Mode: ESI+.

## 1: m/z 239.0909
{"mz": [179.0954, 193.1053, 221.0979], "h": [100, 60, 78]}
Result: Best ion formula, uncertain: C12H15O5+. This scan alone may not settle the call. Some main peaks are unassigned, so the spectrum may be mixed. RT = 616 s

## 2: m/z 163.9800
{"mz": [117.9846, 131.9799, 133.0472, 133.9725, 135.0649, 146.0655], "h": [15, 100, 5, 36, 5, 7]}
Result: Reads as inorganic or metal-containing ion. This scan alone may not settle the call. Confidence 0.78. RT = 565 s

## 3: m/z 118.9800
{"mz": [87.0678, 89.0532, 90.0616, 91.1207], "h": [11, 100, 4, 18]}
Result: Reads as inorganic or metal-containing ion. This scan alone may not settle the call. Confidence 0.78. RT = 540 s

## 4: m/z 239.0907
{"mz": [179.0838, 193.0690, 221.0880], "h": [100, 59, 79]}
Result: Best ion formula, uncertain: C12H15O5+. This scan alone may not settle the call. Some main peaks are unassigned, so the spectrum may be mixed. RT = 613 s

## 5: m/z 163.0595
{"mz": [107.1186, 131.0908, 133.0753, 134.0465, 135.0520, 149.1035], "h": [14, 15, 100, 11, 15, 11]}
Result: Best ion formula, uncertain: C6H11O5+. This scan alone may not settle the call. Some main peaks are unassigned, so the spectrum may be mixed. RT = 637 s

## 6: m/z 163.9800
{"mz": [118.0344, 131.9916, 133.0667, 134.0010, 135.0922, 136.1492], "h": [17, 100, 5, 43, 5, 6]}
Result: Reads as inorganic or metal-containing ion. This scan alone may not settle the call. Confidence 0.78. RT = 505 s

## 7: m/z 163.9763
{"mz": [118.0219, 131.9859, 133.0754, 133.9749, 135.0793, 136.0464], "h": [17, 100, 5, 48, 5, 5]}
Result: Probably not a sample metabolite as such: nickel adduct ion, NiC7H6O+. This scan alone may not settle the call. Confidence 0.64. RT = 509 s

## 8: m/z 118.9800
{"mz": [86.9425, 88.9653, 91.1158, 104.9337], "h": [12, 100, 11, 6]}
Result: Reads as inorganic or metal-containing ion. This scan alone may not settle the call. Confidence 0.78. RT = 624 s

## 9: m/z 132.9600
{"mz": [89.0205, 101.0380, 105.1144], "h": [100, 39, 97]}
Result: Reads as inorganic or metal-containing ion. This scan alone may not settle the call. Confidence 0.78. RT = 645 s

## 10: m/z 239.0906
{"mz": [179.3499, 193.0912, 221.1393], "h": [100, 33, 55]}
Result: The ion is C12H15O5+. This scan alone may not settle the call. Some main peaks are unassigned, so the spectrum may be mixed. RT = 612 s

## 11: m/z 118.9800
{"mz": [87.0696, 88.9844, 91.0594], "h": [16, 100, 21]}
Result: Reads as inorganic or metal-containing ion. This scan alone may not settle the call. Confidence 0.78. RT = 655 s

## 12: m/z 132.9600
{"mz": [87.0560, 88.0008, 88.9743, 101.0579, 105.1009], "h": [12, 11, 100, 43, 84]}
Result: Reads as inorganic or metal-containing ion. This scan alone may not settle the call. Confidence 0.78. RT = 625 s

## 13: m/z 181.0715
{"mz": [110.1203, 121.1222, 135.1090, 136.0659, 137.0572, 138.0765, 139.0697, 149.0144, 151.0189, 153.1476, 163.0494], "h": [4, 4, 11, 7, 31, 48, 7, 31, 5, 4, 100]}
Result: Best ion formula, uncertain: C7H9N4O2+. This scan alone may not settle the call. Some main peaks are unassigned, so the spectrum may be mixed. RT = 521 s

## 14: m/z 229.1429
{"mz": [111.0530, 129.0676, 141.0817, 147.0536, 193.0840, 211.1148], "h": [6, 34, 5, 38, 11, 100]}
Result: The ion is C12H21O4+. This scan alone may not settle the call. Some main peaks are unassigned, so the spectrum may be mixed. RT = 552 s

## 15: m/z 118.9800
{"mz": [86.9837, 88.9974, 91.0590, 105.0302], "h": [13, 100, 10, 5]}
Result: Reads as inorganic or metal-containing ion. This scan alone may not settle the call. Confidence 0.78. RT = 598 s

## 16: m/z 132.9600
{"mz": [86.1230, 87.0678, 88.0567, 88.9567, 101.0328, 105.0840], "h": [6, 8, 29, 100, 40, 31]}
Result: Reads as inorganic or metal-containing ion. This scan alone may not settle the call. Confidence 0.78. RT = 597 s

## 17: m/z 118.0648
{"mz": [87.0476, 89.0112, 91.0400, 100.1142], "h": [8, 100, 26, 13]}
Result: Best ion formula, uncertain: C8H8N+. This scan alone may not settle the call. Some main peaks are unassigned, so the spectrum may be mixed. RT = 535 s

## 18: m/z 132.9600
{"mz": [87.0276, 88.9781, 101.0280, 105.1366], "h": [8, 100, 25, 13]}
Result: Reads as inorganic or metal-containing ion. This scan alone may not settle the call. Confidence 0.78. RT = 575 s

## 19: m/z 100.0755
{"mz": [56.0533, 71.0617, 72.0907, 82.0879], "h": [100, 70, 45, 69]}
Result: Best ion formula, uncertain: C5H10NO+. Some main peaks are unassigned, so the spectrum may be mixed. RT = 517 s

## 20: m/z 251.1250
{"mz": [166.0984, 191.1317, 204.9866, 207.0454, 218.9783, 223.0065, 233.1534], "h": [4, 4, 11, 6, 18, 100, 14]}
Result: Best ion formula, uncertain: C12H20NaO4+. This ion alone may not settle the call. Some main peaks are unassigned, so the spectrum may be mixed. RT = 545 s

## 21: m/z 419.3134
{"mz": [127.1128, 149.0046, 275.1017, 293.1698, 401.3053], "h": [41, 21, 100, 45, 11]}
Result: Best ion formula, uncertain: C26H43O4+. This scan alone may not settle the call. Some main peaks are unassigned, so the spectrum may be mixed. RT = 631 s

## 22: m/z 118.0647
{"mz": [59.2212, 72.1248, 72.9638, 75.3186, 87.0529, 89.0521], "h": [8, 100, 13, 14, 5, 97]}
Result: Best ion formula, uncertain: C8H8N+. This scan alone may not settle the call. Some main peaks are unassigned, so the spectrum may be mixed. RT = 532 s

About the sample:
Sample origin: Homo sapiens
Acquired on: LTQ Orbitrap Velos (Thermo Scientific)
Material: maternal plasma
Study: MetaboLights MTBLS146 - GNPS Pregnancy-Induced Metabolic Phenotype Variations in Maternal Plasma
